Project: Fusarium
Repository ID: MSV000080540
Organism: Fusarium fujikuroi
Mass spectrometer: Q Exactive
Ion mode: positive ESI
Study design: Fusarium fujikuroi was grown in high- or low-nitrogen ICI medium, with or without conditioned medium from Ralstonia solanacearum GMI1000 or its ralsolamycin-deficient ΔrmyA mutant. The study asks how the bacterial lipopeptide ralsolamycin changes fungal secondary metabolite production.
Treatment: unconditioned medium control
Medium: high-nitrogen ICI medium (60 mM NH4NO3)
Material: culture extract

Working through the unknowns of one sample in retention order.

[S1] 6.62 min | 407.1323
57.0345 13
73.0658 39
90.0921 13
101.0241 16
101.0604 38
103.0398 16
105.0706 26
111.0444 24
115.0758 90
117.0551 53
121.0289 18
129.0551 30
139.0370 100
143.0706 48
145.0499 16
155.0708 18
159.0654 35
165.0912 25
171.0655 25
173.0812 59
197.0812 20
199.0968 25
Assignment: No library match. Formula: undetermined. Low-mass fragments fit 155.0708 C8H11O3+, 129.0551 C6H9O3+, 117.0551 C5H9O3+, 115.0758 C6H11O2+, 111.0444 C6H7O2+, 105.0706 C8H9+, 103.0398 C4H7O3+, 101.0604 C5H9O2+, 101.0241 C4H5O3+, 90.0921 C4H12NO+.

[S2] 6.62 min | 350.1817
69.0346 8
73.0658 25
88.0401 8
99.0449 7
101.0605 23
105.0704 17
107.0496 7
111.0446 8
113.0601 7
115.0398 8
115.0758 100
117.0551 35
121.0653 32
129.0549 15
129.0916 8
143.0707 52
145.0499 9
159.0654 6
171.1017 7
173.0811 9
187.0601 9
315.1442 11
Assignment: C15H28NO8+; most likely C15H24O8 as [M+NH4]+. No structure assigned. Estimated probability 0.84.
Fragment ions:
  315.1442 C15H23O7+ (loss of H2O + NH3)
  187.0601 C8H11O5+ (loss of C7H17NO3)
  173.0811 C8H13O4+ (loss of C7H15NO4)
  171.1017 C9H15O3+ (loss of C6H13NO5)
  159.0654 C7H11O4+ (loss of C8H17NO4)
  145.0499 C6H9O4+
  129.0916 C7H13O2+
  129.0549 C6H9O3+
  121.0653 C8H9O+
  117.0551 C5H9O3+
  115.0758 C6H11O2+
  115.0398 C5H7O3+
  113.0601 C6H9O2+
  111.0446 C6H7O2+
  107.0496 C7H7O+
  105.0704 C8H9+
  101.0605 C5H9O2+
  99.0449 C5H7O2+
  73.0658 C4H9O+
  69.0346 C4H5O+

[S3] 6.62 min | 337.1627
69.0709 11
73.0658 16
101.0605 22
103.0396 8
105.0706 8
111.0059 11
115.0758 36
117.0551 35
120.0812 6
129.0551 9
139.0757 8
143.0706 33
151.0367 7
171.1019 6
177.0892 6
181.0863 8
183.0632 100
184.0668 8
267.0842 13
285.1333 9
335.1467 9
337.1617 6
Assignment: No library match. Formula: undetermined. Low-mass fragments fit 129.0551 C6H9O3+, 120.0812 C8H10N+, 117.0551 C5H9O3+, 115.0758 C6H11O2+, 105.0706 C8H9+, 103.0396 C4H7O3+, 101.0605 C5H9O2+.

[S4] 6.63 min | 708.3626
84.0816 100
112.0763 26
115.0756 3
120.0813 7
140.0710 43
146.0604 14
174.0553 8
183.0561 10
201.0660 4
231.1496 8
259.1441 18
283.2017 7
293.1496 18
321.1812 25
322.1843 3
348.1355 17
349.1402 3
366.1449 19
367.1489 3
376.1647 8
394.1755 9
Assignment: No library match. Formula: undetermined. Low-mass fragments fit 140.0710 C7H10NO2+, 120.0813 C8H10N+, 112.0763 C6H10NO+, 84.0816 C5H10N+. Possible markers: 84.0816 (lysine or pipecolate immonium).

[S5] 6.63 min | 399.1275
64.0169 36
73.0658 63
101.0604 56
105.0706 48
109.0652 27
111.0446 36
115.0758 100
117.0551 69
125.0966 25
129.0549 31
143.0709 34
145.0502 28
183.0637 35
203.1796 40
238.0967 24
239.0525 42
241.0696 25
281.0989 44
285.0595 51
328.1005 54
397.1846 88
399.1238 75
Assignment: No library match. Formula: undetermined. Low-mass fragments fit 129.0549 C6H9O3+, 125.0966 C8H13O+, 117.0551 C5H9O3+, 115.0758 C6H11O2+, 111.0446 C6H7O2+, 109.0652 C7H9O+, 105.0706 C8H9+, 101.0604 C5H9O2+.

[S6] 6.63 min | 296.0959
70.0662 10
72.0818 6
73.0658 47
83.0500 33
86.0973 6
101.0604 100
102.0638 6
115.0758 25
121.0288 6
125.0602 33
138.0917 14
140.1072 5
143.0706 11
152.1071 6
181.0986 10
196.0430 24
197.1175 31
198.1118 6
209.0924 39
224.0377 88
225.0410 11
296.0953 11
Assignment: Reads as metal adduct ion. Estimated probability 0.52.

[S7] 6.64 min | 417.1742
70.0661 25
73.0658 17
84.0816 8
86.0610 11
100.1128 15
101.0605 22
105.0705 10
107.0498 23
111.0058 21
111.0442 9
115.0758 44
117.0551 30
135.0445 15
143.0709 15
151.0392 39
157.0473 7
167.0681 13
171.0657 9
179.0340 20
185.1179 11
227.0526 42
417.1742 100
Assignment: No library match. Formula: undetermined. Low-mass fragments fit 117.0551 C5H9O3+, 115.0758 C6H11O2+, 111.0442 C6H7O2+, 107.0498 C7H7O+, 105.0705 C8H9+, 101.0605 C5H9O2+, 100.1128 C6H14N+, 86.0610 C4H8NO+, 84.0816 C5H10N+, 73.0658 C4H9O+. Possible markers: 84.0816 (lysine or pipecolate immonium).

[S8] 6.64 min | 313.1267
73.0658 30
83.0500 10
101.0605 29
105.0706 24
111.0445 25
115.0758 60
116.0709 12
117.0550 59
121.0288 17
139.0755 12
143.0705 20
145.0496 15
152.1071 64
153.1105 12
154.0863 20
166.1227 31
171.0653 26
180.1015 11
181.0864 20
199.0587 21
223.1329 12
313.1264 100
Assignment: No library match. Formula: undetermined. Mass differences fit C5H8O4 to 181.0864. Low-mass fragments fit 117.0550 C5H9O3+, 116.0709 C5H10NO2+, 115.0758 C6H11O2+, 111.0445 C6H7O2+, 105.0706 C8H9+, 101.0605 C5H9O2+, 83.0500 C5H7O+.

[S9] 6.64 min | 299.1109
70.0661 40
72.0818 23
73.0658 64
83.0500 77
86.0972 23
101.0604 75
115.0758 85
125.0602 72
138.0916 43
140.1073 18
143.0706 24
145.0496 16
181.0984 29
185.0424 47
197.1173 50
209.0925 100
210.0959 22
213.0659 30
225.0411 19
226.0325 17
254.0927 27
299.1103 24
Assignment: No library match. Formula candidates: C8H20N4O6P+ 0.13. Low-mass fragments fit 140.1073 C8H14NO+, 138.0916 C8H12NO+, 125.0602 C7H9O2+, 115.0758 C6H11O2+, 101.0604 C5H9O2+, 86.0972 C5H12N+, 83.0500 C5H7O+, 73.0658 C4H9O+. Possible markers: 86.0972 (leucine or isoleucine immonium).

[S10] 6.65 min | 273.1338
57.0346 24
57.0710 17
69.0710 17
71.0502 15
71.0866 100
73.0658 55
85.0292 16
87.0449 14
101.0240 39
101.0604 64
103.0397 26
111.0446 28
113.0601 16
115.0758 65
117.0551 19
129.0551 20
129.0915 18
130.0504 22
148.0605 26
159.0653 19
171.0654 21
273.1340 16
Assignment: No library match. Formula: undetermined. Low-mass fragments fit 129.0915 C7H13O2+, 129.0551 C6H9O3+, 117.0551 C5H9O3+, 115.0758 C6H11O2+, 113.0601 C6H9O2+, 111.0446 C6H7O2+, 103.0397 C4H7O3+, 101.0604 C5H9O2+, 101.0240 C4H5O3+, 87.0449 C4H7O2+, 85.0292 C4H5O2+, 73.0658 C4H9O+.

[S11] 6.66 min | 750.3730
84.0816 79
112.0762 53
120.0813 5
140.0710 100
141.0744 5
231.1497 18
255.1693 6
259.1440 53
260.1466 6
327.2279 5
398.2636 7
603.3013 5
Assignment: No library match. Formula: undetermined. Low-mass fragments fit 140.0710 C7H10NO2+, 120.0813 C8H10N+, 112.0762 C6H10NO+, 84.0816 C5H10N+. Possible markers: 84.0816 (lysine or pipecolate immonium).

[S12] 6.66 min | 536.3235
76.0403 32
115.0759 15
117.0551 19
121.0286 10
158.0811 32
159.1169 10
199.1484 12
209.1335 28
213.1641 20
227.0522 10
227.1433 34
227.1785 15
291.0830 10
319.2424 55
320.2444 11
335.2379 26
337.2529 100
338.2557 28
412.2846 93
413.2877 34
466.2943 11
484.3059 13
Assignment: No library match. Formula: undetermined. Low-mass fragments fit 159.1169 C12H15+, 117.0551 C5H9O3+, 115.0759 C6H11O2+, 76.0403 C2H6NO2+.

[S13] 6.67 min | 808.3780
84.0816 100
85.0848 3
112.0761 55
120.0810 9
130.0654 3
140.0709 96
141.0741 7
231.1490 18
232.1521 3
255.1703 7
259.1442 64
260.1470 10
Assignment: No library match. Formula: undetermined. Low-mass fragments fit 140.0709 C7H10NO2+, 120.0810 C8H10N+, 112.0761 C6H10NO+, 84.0816 C5H10N+. Possible markers: 84.0816 (lysine or pipecolate immonium).

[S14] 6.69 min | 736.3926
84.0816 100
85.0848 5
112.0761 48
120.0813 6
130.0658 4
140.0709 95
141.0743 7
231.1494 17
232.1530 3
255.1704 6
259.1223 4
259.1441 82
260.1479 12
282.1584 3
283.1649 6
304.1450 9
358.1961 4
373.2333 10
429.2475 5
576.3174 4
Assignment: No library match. Formula: undetermined. Low-mass fragments fit 140.0709 C7H10NO2+, 120.0813 C8H10N+, 112.0761 C6H10NO+, 84.0816 C5H10N+. Possible markers: 84.0816 (lysine or pipecolate immonium).

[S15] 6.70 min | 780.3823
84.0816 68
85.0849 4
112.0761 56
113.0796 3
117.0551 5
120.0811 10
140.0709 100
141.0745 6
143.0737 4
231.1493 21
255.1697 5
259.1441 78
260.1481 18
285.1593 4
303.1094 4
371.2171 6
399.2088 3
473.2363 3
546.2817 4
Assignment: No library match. Formula: undetermined. Low-mass fragments fit 140.0709 C7H10NO2+, 120.0811 C8H10N+, 112.0761 C6H10NO+, 84.0816 C5H10N+. Possible markers: 84.0816 (lysine or pipecolate immonium).

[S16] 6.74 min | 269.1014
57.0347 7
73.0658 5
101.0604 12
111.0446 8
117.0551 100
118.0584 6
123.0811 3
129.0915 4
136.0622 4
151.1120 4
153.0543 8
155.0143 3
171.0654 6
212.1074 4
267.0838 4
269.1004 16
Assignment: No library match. Formula candidates: C13H17O6+ 0.52. Top candidate: [M+H]+ of C13H16O6. Assuming C13H17O6+: main product ions: 171.0654 C8H11O4+, 153.0543 C8H9O3+, 151.1120 C10H15O+, 117.0551 C5H9O3+, 111.0446 C6H7O2+, 101.0604 C5H9O2+, 73.0658 C4H9O+.

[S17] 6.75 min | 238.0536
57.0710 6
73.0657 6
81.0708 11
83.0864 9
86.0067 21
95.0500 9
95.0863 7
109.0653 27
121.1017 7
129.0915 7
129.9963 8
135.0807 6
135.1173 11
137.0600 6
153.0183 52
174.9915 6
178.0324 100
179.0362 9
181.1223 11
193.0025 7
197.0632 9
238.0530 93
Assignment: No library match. Formula: undetermined. Mass differences fit C2H4O2 to 178.0324. Low-mass fragments fit 109.0653 C7H9O+, 95.0863 C7H11+, 95.0500 C6H7O+, 81.0708 C6H9+, 73.0657 C4H9O+.

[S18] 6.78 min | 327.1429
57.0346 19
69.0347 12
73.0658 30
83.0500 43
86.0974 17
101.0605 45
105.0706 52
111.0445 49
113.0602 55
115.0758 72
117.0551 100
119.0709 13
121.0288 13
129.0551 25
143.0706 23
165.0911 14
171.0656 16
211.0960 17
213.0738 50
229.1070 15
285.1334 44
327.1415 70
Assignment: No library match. Formula: undetermined. Mass differences fit C2H2O to 285.1334, C6H10O5 to 165.0911. Low-mass fragments fit 129.0551 C6H9O3+, 119.0709 C5H11O3+, 117.0551 C5H9O3+, 115.0758 C6H11O2+, 113.0602 C6H9O2+, 111.0445 C6H7O2+, 105.0706 C8H9+, 101.0605 C5H9O2+, 86.0974 C5H12N+, 83.0500 C5H7O+. Possible markers: 86.0974 (leucine or isoleucine immonium).

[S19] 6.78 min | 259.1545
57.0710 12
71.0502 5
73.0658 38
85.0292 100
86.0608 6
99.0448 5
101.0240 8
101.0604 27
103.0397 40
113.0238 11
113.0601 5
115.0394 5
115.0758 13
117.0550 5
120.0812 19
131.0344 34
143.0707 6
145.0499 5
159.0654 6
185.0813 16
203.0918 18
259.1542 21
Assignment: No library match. Formula candidates: C13H23O5+ 0.49. Mass differences fit C4H8 to 203.0918. Low-mass fragments fit 120.0812 C8H10N+, 115.0758 C6H11O2+, 113.0238 C5H5O3+, 103.0397 C4H7O3+, 101.0604 C5H9O2+, 101.0240 C4H5O3+, 99.0448 C5H7O2+, 86.0608 C4H8NO+, 85.0292 C4H5O2+, 73.0658 C4H9O+. Possible markers: 120.0812 (phenylalanine immonium).

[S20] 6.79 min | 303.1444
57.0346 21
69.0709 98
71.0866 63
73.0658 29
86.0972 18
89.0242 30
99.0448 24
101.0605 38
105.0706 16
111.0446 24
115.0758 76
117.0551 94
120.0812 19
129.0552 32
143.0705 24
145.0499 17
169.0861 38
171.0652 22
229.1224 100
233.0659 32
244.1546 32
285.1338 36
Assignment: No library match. Formula: undetermined. Mass differences fit H2O to 285.1338. Low-mass fragments fit 129.0552 C6H9O3+, 120.0812 C8H10N+, 117.0551 C5H9O3+, 115.0758 C6H11O2+, 111.0446 C6H7O2+, 105.0706 C8H9+, 101.0605 C5H9O2+, 99.0448 C5H7O2+, 89.0242 C3H5O3+, 86.0972 C5H12N+. Possible markers: 120.0812 (phenylalanine immonium), 86.0972 (leucine or isoleucine immonium).

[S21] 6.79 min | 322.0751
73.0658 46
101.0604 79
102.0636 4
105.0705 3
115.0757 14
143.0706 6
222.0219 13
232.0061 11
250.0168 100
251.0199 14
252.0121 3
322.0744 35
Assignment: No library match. Formula candidates: C15H16NO5S+ 0.28. Low-mass fragments fit 115.0757 C6H11O2+, 101.0604 C5H9O2+, 73.0658 C4H9O+.

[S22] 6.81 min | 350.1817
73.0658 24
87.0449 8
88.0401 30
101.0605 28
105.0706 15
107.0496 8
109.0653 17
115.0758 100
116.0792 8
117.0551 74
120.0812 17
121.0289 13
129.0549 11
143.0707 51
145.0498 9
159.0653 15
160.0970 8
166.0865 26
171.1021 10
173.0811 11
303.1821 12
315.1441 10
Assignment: Best ion formula, uncertain: C15H28NO8+. Estimated probability 0.88.
Fragment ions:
  315.1441 C15H23O7+ (loss of H2O + NH3)
  173.0811 C8H13O4+ (loss of C7H15NO4)
  171.1021 C9H15O3+ (loss of C6H13NO5)
  166.0865 C9H12NO2+ (loss of C6H16O6)
  160.0970 C7H14NO3+ (loss of C8H14O5)
  159.0653 C7H11O4+ (loss of C8H17NO4)
  145.0498 C6H9O4+
  129.0549 C6H9O3+
  121.0289 C7H5O2+
  117.0551 C5H9O3+
  115.0758 C6H11O2+
  109.0653 C7H9O+
  107.0496 C7H7O+
  105.0706 C8H9+
  101.0605 C5H9O2+
  87.0449 C4H7O2+
  73.0658 C4H9O+
